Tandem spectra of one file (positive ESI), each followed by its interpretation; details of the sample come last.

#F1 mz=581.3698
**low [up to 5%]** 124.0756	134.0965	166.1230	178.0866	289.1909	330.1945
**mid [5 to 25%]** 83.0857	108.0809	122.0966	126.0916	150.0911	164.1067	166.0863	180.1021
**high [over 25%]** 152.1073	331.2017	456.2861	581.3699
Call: Ion formula probably C33H49N4O5+. Retention 2.2 min.
Fragment ions: 581.3699 = C33H49N4O5+ (precursor) | 456.2861 = C26H38N3O4+ | 331.2017 = C19H27N2O3+ | 289.1909 = C17H25N2O2+ | 180.1021 = C10H14NO2+ | 178.0866 = C10H12NO2+ | 166.1230 = C10H16NO+ | 166.0863 = C9H12NO2+ | 164.1067 = C10H14NO+ | 152.1073 = C9H14NO+ | 150.0911 = C9H12NO+ | 134.0965 = C9H12N+ | 126.0916 = C7H12NO+ | 124.0756 = C7H10NO+ | 122.0966 = C8H12N+ | 108.0809 = C7H10N+ | 83.0857 = C6H11+

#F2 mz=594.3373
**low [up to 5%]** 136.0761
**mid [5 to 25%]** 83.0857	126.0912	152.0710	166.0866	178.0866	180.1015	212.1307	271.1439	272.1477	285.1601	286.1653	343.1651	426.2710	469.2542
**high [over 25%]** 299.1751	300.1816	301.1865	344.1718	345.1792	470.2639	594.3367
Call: Ion formula probably C33H45N4O6+. The selected precursor is its M+1 isotope peak. Retention 2.3 min.

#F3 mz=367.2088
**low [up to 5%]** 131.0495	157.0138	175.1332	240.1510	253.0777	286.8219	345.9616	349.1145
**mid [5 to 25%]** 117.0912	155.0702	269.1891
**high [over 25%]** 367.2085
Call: Fragments with one fitting formula: 157.0138 C6H5O5+, 155.0702 C8H11O3+, 117.0912 C6H13O2+. Retention 2.3 min.

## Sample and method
Listed for the study as a whole: Homo sapiens, Solanum lycopersicum
Instrument: Q Exactive
Preparation in this study: Extraction in 70/30 MeOH/water, Oasis HLB SPE, resuspended with amitriptyline internal standard. UHPLC Kinetex C18 or C18 polar column, water/acetonitrile with formic acid, Q Exactive positive mode, data-dependent MS2.
Extract: 70/30 methanol/water, SPE
Group: mixture percent fecal 1_fecal 2_tomato_serum: 0_50_0_50
Method: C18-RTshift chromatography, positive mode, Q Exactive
Material: mixture of extracts
Data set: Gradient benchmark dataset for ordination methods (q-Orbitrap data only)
Keywords: non-targeted LC-MS/MS, metabolomics, Benchmarking dataset, Gradient benchmarking dataset
